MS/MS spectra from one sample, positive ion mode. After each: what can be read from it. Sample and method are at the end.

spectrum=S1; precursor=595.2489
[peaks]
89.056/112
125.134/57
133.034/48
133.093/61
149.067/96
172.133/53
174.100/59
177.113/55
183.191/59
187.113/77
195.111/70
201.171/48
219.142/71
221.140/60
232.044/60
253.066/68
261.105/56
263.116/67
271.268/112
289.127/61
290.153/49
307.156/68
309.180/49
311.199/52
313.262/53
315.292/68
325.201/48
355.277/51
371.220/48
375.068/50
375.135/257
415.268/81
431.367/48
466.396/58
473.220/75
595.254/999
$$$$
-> Low-mass fragments fit 125.134 C9H17+. Formula: undetermined. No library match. Eluted at 6.9 min.

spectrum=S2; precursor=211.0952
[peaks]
105.035/323 <C7H5O+ benzoyl>
149.061/999 <C9H9O2+ (*CCOC(=O)c1ccccc1)>
150.060/227
192.081/87
211.096/153 <precursor>
$$$$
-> [M+H]+ of C11H14O4, probably 2-(2-Hydroxyethoxy)ethyl benzoate, O=C(OCCOCCO)c1ccccc1. Class: Benzene and substituted derivatives. Eluted at 6.9 min.
Chance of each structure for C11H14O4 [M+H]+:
2-(2-Hydroxyethoxy)ethyl benzoate, O=C(OCCOCCO)c1ccccc1: 0.75
none of these: 0.25

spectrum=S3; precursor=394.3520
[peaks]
89.048/52
89.065/69
107.057/50
111.109/60
113.134/57 <C8H17+>
125.091/50
127.134/68
127.154/70
133.035/56
133.068/86
142.081/58
145.098/55
151.094/63
177.064/50
184.213/67
191.147/53
195.082/51
195.118/408
199.133/90 <C11H19O3+>
200.857/44
207.213/80 <C15H27+>
215.098/55
281.230/94
294.893/47
333.308/45
339.006/86
353.283/49
375.286/63
377.126/64
377.204/47
377.249/45
377.325/999 <C21H45O5+>
378.277/56
378.328/350
379.329/84
381.653/52
$$$$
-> C21H48NO5+; most likely C21H44O5 as [M+NH4]+. No structure assigned. Class: Organooxygen compounds. This scan alone may not settle the call. Eluted at 6.9 min.
Chance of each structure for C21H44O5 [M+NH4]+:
2-[2-[2-(2-tridecoxyethoxy)ethoxy]ethoxy]ethanol, CCCCCCCCCCCCCOCCOCCOCCOCCO: 0.21
2-[2-[2-[2-(11-methyldodecoxy)ethoxy]ethoxy]ethoxy]ethanol, CC(C)CCCCCCCCCCOCCOCCOCCOCCO: 0.09
CCCCCCCCCC(C)CCOCCOCCOCCOCCO (in silico): 0.03
none of these: 0.67

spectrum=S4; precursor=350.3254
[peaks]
107.068/79
111.117/126 <C8H15+>
151.036/34
151.094/381
152.101/162
169.123/122 <C10H17O2+>
183.213/122 <C13H27+>
219.173/85
279.170/70
289.270/60
303.183/72
307.275/79
316.262/90
327.179/72
332.194/72
333.241/241
333.300/999 <C19H41O4+>
334.268/85
334.305/271
335.301/72
337.069/34
348.264/145
$$$$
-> [M+NH4]+ of C19H40O4; a weak lead is 2-[2-(2-tridecoxyethoxy)ethoxy]ethanol, CCCCCCCCCCCCCOCCOCCOCCO or something close to it. Eluted at 6.9 min.
Chance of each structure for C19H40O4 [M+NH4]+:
2-[2-(2-tridecoxyethoxy)ethoxy]ethanol, CCCCCCCCCCCCCOCCOCCOCCO: 0.60
none of these: 0.40

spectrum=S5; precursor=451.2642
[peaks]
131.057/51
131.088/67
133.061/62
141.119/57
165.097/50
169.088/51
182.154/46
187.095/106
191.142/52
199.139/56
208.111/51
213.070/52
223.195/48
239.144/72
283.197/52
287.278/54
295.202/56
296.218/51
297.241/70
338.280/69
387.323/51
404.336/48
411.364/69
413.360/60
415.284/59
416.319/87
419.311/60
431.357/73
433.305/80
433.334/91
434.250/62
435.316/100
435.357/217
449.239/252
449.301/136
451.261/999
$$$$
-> Ion formula probably C23H40NaO7+. This ion alone may not settle the call. Eluted at 6.9 min.

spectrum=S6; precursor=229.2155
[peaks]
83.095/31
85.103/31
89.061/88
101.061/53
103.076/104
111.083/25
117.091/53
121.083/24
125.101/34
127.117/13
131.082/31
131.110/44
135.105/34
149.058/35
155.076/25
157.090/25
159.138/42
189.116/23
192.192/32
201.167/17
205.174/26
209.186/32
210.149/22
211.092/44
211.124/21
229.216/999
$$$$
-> C14H29O2+; most likely C14H28O2 as [M+H]+. No structure assigned. Eluted at 6.9 min.

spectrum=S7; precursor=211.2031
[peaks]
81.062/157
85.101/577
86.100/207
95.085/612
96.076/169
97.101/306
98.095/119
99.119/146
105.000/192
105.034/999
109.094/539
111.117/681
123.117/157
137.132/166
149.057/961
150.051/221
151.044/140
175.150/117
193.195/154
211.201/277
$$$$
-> Composition C14H27O+; not identified further. This scan alone may not settle the call. Eluted at 6.9 min.

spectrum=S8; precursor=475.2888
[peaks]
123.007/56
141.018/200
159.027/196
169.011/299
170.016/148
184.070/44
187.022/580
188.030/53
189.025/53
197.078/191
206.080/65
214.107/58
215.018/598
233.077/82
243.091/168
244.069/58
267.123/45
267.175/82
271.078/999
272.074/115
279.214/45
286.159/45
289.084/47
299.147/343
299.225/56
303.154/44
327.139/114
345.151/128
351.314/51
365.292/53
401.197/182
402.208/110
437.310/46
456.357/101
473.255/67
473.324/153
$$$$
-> Composition C24H43O9+; not identified further. This scan alone may not settle the call. Some main peaks are unassigned, so the spectrum may be mixed. Eluted at 7.0 min.

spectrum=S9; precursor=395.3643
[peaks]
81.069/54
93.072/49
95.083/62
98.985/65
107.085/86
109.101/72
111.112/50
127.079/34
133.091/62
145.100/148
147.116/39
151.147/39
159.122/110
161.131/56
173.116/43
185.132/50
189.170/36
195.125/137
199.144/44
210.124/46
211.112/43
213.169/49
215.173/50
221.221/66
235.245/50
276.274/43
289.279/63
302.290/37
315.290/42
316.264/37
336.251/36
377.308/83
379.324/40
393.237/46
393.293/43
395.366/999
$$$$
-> Ion formula probably C29H47+. This scan alone may not settle the call. Eluted at 7.0 min.

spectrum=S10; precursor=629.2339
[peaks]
88.052/16
109.095/18
150.060/15
175.095/21 <C8H15O4+>
189.179/16
207.131/15
211.076/15 <C14H11O2+>
216.122/16
217.183/19
261.107/258
262.115/20
288.083/17
293.213/17
302.117/18
315.110/15 <C14H19O8+>
321.224/34
325.195/141 <C25H25+>
326.201/24
337.105/140
338.097/26
409.056/26 <C21H13O9+>
409.125/212 <C23H21O7+>
410.134/53
443.350/27
457.240/15 <C30H33O4+>
462.294/23
497.179/15
507.154/55
507.206/36 <C29H31O8+>
508.197/55
532.400/16
596.496/19
611.454/26
613.332/16
627.392/23
629.233/999 <precursor>
$$$$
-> Ion formula probably C36H37O10+. This ion alone may not settle the call. Eluted at 7.0 min.

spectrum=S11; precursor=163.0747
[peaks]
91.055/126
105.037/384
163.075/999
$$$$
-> Ion formula probably C10H11O2+. This scan alone may not settle the call. Eluted at 7.1 min.

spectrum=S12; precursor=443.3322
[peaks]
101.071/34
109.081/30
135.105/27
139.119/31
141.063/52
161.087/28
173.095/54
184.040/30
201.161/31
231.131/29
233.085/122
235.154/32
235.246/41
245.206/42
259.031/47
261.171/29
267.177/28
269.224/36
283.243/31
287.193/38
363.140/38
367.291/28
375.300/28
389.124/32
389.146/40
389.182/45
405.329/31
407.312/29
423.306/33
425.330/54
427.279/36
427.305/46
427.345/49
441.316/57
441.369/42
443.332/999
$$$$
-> Ion formula probably C23H48NaO6+. This ion alone may not settle the call. Eluted at 7.1 min.

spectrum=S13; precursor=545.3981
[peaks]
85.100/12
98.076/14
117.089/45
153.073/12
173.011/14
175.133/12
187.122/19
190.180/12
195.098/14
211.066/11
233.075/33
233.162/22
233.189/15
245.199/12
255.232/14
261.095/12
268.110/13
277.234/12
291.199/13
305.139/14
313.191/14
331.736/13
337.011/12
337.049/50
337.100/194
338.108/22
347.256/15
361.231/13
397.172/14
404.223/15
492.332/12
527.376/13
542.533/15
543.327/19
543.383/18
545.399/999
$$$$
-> Ion formula probably C28H58NaO8+. This ion alone may not settle the call. Eluted at 7.1 min.

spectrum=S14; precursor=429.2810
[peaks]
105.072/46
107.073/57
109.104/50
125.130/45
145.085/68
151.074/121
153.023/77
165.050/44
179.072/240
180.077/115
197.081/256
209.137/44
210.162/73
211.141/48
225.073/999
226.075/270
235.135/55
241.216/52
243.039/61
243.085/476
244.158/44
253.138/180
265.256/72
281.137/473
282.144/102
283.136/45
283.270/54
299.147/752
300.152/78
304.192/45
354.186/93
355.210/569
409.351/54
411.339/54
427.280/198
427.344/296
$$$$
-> Ion formula probably C23H41O7+. This scan alone may not settle the call. Eluted at 7.1 min.

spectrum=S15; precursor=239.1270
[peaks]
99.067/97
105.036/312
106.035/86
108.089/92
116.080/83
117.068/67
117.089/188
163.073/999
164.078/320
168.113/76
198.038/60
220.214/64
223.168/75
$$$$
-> Composition C13H19O4+; not identified further. This scan alone may not settle the call. Some main peaks are unassigned, so the spectrum may be mixed. Eluted at 7.1 min.

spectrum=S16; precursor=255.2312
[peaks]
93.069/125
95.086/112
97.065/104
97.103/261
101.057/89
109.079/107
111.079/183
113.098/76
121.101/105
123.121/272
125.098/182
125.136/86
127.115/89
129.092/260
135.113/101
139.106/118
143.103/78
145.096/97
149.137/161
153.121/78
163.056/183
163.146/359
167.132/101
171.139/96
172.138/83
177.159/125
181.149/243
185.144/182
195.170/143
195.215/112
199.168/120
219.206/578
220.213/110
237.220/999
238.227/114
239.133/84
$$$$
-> Composition C16H31O2+; not identified further. Some main peaks are unassigned, so the spectrum may be mixed. Eluted at 7.1 min.

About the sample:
Species: Homo sapiens
Acquired on: maXis
Study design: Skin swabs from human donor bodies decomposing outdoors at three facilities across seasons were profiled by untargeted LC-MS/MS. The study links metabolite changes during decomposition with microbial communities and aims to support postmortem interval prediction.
Sample metadata: extract: 80% methanol; method: reverse phase C18, positive ESI, maXis II; treatment: decomposition of donor body outdoors; material: skin swab; clinical group: deceased
Project: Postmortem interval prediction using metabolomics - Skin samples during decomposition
